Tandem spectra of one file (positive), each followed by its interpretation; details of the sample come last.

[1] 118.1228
[44.0500, 78] C2H6N+ (C4H10O lost), [45.0340, 25] C2H5O+ (C4H11N lost), [46.0657, 7] C2H8N+ (C4H8O lost), [58.0656, 72] C3H8N+ (C3H8O lost), [59.0732, 100], [67.9339, 3], [71.9295, 6], [72.0811, 63] C4H10N+ (C2H6O lost),
[72.9371, 6], [74.0967, 27] C4H12N+ (C2H4O lost), [76.9335, 2], [100.1121, 47] C6H14N+ (H2O lost), [118.1229, 15] precursor
ID: Likely N,N-Diethylethanolamine, CCN(CC)CCO (C6H15NO, [M+H]+). Likely class: Organonitrogen compounds. Elutes at 54.3 min.
Possible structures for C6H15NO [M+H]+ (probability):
  N,N-Diethylethanolamine, CCN(CC)CCO, p=0.80
  not listed, p=0.20

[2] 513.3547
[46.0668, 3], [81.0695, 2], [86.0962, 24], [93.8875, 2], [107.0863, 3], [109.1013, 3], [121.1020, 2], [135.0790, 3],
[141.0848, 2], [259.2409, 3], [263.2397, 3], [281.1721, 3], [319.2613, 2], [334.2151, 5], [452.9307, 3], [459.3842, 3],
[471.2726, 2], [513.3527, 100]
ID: Low-mass fragments fit 109.1013 C8H13+, 86.0962 C5H12N+, 81.0695 C6H9+. Often a marker: 86.0962 (leucine or isoleucine immonium); isomers are possible. Elutes at 54.4 min.

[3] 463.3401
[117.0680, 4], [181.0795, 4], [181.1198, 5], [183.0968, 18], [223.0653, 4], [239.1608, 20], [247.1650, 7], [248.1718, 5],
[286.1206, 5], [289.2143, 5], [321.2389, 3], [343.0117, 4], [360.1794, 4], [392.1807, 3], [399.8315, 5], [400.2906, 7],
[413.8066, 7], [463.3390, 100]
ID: Not annotated. Elutes at 54.5 min.

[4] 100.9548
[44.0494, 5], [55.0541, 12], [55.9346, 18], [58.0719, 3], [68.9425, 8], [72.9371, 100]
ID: No confident match or formula. Elutes at 54.5 min.

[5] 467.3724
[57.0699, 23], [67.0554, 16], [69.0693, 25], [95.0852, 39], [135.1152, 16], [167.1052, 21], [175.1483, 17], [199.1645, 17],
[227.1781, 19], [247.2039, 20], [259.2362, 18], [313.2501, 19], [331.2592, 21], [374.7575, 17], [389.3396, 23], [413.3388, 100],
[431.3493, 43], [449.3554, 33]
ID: Ion formula probably C28H51O5+. Elutes at 54.6 min.

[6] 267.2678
[43.0183, 54] C2H3O+, [55.0553, 29], [57.0704, 70] C4H9+, [67.0528, 22], [69.0701, 37] C5H9+, [71.0484, 16] C4H7O+, [79.0529, 18], [81.0704, 92] C6H9+,
[83.0857, 92] C6H11+, [85.0657, 21], [90.9749, 15], [95.0855, 51] C7H11+, [97.1006, 100] C7H13+, [109.0995, 33], [123.1139, 21], [148.9316, 18],
[211.1077, 25], [250.9626, 23]
ID: Composition C18H35O+; not identified further. Likely class: Fatty Acyls. Elutes at 54.7 min.

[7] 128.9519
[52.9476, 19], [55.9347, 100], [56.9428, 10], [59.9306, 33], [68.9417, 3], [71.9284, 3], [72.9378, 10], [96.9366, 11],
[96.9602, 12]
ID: Reads as inorganic or metal-containing ion. Elutes at 55.0 min.

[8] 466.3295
[44.0501, 100] C2H6N+, [81.0687, 4], [97.1013, 8] C7H13+, [113.0950, 5] C7H13O+, [135.1171, 4] C10H15+, [137.1320, 6] C10H17+, [277.2142, 5], [294.3138, 88] C20H40N+,
[295.3183, 10], [312.3245, 48] C20H42NO+, [389.3389, 4], [392.2933, 8] C20H43NO4P+ (C3H6O2 lost), [413.3436, 4], [417.2967, 5], [448.3176, 30] C23H47NO5P+ (H2O lost), [449.3248, 4],
[449.3649, 4], [466.3271, 49] precursor
ID: Probably LPE O-18:1, C23H48NO6P, as [M+H]+. Elutes at 55.0 min.

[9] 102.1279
[41.0387, 17] C3H5+ (C3H11N lost), [44.0500, 35] C2H6N+ (C4H10 lost), [45.0341, 5], [46.0292, 17], [46.0655, 52] C2H8N+ (C4H8 lost), [57.0690, 11] C4H9+ (C2H7N lost), [57.9350, 6], [58.0658, 100] C3H8N+ (C3H8 lost),
[72.0810, 6] C4H10N+ (C2H6 lost), [72.9369, 11], [73.9359, 9], [73.9517, 5], [74.0585, 3], [74.0961, 66] C4H12N+ (C2H4 lost), [102.1272, 52] precursor
ID: Tentatively Triethylamine, CCN(CC)CC or a related isomer (C6H15N, [M+H]+). Likely class: Organonitrogen compounds. Elutes at 55.1 min.
Possible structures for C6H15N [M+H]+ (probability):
  Triethylamine, CCN(CC)CC, p=0.47
  not listed, p=0.53

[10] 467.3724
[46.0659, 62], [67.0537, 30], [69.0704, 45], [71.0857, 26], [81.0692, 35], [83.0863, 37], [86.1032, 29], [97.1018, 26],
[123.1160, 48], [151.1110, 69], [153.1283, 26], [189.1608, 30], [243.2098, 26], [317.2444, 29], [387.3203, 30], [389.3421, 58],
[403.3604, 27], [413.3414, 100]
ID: Ion formula probably C28H51O5+. Elutes at 55.1 min.

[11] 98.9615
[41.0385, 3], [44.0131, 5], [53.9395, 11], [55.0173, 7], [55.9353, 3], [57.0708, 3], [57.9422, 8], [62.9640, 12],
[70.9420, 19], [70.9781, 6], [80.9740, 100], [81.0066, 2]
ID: Reads as inorganic or metal-containing ion. Elutes at 55.1 min.

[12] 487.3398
[97.1005, 6] C7H13+, [100.1114, 3], [191.0999, 6], [195.1019, 3], [200.1689, 6], [209.1195, 5], [245.1499, 100] C14H22NaO2+, [246.1508, 11],
[247.1652, 56] C14H24NaO2+, [263.1613, 70] C14H24NaO3+, [265.1779, 44], [317.2272, 4], [321.2395, 3], [334.1615, 3], [375.1627, 3], [394.8235, 5],
[420.3479, 3], [487.3386, 36] precursor
ID: Ion formula probably C28H48NaO5+. Elutes at 55.2 min.

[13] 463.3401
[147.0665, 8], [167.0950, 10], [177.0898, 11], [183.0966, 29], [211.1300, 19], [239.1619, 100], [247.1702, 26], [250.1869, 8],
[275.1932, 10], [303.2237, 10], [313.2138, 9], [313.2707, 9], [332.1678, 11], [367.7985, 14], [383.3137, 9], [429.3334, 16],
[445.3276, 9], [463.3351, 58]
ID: Unknown. Elutes at 55.3 min.

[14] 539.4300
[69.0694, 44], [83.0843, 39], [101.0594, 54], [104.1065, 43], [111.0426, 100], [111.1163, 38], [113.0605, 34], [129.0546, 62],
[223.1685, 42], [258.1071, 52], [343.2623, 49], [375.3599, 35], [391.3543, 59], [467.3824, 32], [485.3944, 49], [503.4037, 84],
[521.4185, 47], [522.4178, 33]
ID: Ion formula probably C32H59O6+. This scan alone may not settle the call. Elutes at 55.3 min.

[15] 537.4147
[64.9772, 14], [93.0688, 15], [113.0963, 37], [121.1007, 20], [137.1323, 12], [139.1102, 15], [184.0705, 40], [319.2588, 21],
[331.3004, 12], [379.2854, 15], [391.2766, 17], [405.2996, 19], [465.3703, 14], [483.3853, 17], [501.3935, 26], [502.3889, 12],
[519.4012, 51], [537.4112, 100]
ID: Losses from the precursor: 2 H2O to 501.3935. Low-mass fragments fit 137.1323 C10H17+, 121.1007 C9H13+, 113.0963 C7H13O+, 93.0688 C7H9+. Elutes at 55.3 min.

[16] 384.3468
[57.0701, 24] C4H9+, [67.0549, 14] C5H7+, [69.0699, 30] C5H9+, [83.0860, 41] C6H11+, [85.1021, 12], [95.0848, 24] C7H11+, [97.1014, 47] C7H13+, [100.0759, 22] C5H10NO+,
[109.1004, 22] C8H13+, [111.1171, 21] C8H15+, [114.0920, 16] C6H12NO+, [121.1001, 15] C9H13+, [135.1177, 15], [149.1310, 12], [163.1483, 16] C12H19+, [303.3011, 43],
[321.3141, 41] C22H41O+ (CH5NO2 lost), [338.3403, 100] C22H44NO+ (CH2O2 lost)
ID: C23H46NO3+; most likely C23H45NO3 as [M+H]+. No structure assigned. Elutes at 55.4 min.
Possible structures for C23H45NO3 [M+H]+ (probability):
  23-amino-23-oxotricosanoic acid, NC(=O)CCCCCCCCCCCCCCCCCCCCCC(=O)O, p=0.14
  not listed, p=0.86

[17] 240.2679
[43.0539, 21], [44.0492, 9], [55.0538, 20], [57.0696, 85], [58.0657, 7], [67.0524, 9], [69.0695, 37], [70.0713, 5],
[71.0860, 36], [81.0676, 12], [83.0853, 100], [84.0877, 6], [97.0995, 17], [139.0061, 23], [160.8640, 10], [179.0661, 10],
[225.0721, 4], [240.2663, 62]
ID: Candidate ion formulas, none certain: C16H34N+ 0.79. The first would be C16H33N as [M+H]+. Under C16H34N+: main product ions: 83.0853 C6H11+, 71.0860 C5H11+, 69.0695 C5H9+, 58.0657 C3H8N+, 57.0696 C4H9+, 55.0538 C4H7+, 44.0492 C2H6N+, 43.0539 C3H7+. Elutes at 55.5 min.

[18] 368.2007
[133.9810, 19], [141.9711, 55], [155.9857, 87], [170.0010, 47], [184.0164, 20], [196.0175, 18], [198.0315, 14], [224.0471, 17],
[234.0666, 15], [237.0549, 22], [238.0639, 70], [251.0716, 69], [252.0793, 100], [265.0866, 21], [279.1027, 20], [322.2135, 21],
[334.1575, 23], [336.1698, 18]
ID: Candidate ion formulas, none certain: C18H30N3O3S+ 0.10. Elutes at 55.5 min.

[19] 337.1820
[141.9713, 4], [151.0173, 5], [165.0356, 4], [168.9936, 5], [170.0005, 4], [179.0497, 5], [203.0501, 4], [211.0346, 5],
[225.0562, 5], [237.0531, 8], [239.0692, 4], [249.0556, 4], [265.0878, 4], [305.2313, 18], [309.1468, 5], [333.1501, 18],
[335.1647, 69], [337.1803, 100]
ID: Likely iron adduct ion: FeC18H33O2+. Elutes at 55.5 min.

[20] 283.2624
[43.0177, 28] C2H3O+, [43.0545, 62] C3H7+, [57.0699, 100] C4H9+, [69.0693, 24] C5H9+, [71.0855, 53] C5H11+, [81.0699, 44] C6H9+, [83.0483, 15] C5H7O+, [83.0850, 73] C6H11+,
[89.0601, 35], [95.0841, 21], [97.0660, 47], [109.1006, 38] C8H13+, [121.0998, 21], [123.1152, 12], [149.1300, 22], [163.1475, 13],
[219.1102, 26], [226.0720, 15]
ID: C18H35O2+; most likely C18H34O2 as [M+H]+. No structure assigned. Elutes at 55.6 min.

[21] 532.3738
[86.0958, 10] C5H12N+, [104.1070, 70] C5H14NO+, [146.9821, 3], [151.0745, 2], [473.2997, 100] C23H47NaO6P+ (C3H9N lost), [474.3018, 7], [532.3723, 97] precursor
ID: Probably PC O-18:0, C26H56NO6P, as [M+Na]+. Elutes at 55.6 min.

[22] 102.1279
[41.0271, 7], [41.0387, 10] C3H5+ (C3H11N lost), [43.0558, 2], [44.0503, 10] C2H6N+ (C4H10 lost), [46.0657, 41] C2H8N+ (C4H8 lost), [57.0713, 7], [57.9353, 4], [58.0654, 100] C3H8N+ (C3H8 lost),
[67.9354, 5], [69.9442, 9], [72.0806, 12] C4H10N+ (C2H6 lost), [72.9366, 11], [74.0973, 54], [102.1274, 44] precursor
ID: C6H16N+; most likely C6H15N as [M+H]+. No structure assigned. Likely class: Organonitrogen compounds. This scan alone may not settle the call. Elutes at 55.6 min.
Possible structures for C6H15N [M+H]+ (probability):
  hexylamine, CCCCCCN, p=0.14
  Dipropylamine, CCCNCCC, p=0.04
  not listed, p=0.82

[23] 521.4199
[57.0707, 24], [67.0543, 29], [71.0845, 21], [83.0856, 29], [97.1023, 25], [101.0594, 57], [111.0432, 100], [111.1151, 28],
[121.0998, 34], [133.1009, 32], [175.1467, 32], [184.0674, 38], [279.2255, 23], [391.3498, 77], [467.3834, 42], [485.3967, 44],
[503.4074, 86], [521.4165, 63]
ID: Losses from the precursor: H2O to 503.4074, 2 H2O to 485.3967. Low-mass fragments fit 133.1009 C10H13+, 83.0856 C6H11+, 71.0845 C5H11+, 67.0543 C5H7+, 57.0707 C4H9+. Elutes at 55.7 min.

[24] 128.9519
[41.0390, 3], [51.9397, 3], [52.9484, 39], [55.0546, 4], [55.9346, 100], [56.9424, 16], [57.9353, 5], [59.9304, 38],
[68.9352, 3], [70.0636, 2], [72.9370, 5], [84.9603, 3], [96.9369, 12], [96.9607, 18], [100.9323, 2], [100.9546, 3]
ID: Reads as inorganic or metal-containing ion. Elutes at 55.7 min.

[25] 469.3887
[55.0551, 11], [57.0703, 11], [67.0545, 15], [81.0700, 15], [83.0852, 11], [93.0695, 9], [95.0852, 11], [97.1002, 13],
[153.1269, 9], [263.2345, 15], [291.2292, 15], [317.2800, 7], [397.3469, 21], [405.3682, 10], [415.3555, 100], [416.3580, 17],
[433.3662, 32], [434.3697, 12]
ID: Losses from the precursor: 2 H2O to 433.3662, 3 H2O to 415.3555. Low-mass fragments fit 97.1002 C7H13+, 95.0852 C7H11+, 93.0695 C7H9+, 83.0852 C6H11+, 81.0700 C6H9+, 67.0545 C5H7+, 57.0703 C4H9+. Elutes at 55.8 min.

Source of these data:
Sample origin: Homo sapiens
Acquired on: 6545 Q-TOF LC/MS
Study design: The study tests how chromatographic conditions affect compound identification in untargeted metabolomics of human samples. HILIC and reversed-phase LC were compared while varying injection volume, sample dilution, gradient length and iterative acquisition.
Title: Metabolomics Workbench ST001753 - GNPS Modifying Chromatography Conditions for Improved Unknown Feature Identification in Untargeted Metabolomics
